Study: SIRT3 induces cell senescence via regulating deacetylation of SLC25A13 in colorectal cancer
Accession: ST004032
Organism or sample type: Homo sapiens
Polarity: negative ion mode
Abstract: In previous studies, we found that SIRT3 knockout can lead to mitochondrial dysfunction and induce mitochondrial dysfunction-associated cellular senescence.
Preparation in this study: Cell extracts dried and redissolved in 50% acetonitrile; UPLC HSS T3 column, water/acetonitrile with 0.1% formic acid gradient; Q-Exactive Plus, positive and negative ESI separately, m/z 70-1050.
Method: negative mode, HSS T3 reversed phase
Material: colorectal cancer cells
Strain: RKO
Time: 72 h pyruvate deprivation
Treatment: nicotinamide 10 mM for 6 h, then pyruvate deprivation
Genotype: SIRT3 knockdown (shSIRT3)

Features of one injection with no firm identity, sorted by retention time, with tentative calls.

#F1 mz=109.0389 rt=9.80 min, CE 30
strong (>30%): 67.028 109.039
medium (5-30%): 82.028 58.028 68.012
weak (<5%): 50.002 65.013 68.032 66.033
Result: Precursor loses HCN to 82.028, C2H2O to 67.028. No formula scored well. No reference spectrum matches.

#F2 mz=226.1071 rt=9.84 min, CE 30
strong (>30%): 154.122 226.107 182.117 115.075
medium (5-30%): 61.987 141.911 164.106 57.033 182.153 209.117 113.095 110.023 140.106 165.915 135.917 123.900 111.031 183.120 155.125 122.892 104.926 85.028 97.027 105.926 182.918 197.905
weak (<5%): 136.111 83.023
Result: Precursor loses CO2 to 182.117, C3H2O3 to 140.106. No formula scored well. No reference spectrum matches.

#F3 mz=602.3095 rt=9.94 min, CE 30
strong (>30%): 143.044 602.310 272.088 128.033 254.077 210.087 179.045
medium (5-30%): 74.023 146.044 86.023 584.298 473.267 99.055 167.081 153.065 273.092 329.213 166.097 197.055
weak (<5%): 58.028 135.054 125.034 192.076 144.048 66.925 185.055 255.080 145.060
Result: C28H48N3O9S-; most likely C28H49N3O9S as [M-H]-. No structure assigned. Estimated probability 0.86.
Peak formulas, by exact mass: 143.044 = C5H7N2O3-; 146.044 = C5H8NO4-; 153.065 = C7H9N2O2-; 166.097 = C8H12N3O-; 167.081 = C8H11N2O2-; 179.045 = C8H7N2O3-; 192.076 = C9H10N3O2-; 197.055 = C8H9N2O4-; 210.087 = C9H12N3O3-; 254.077 = C10H12N3O5-; 272.088 = C10H14N3O6-; 329.213 = C18H33O3S-; 473.267 = C23H41N2O6S- (C5H7NO3 lost); 584.298 = C28H46N3O8S- (H2O lost); 602.310 = C28H48N3O9S- (precursor)
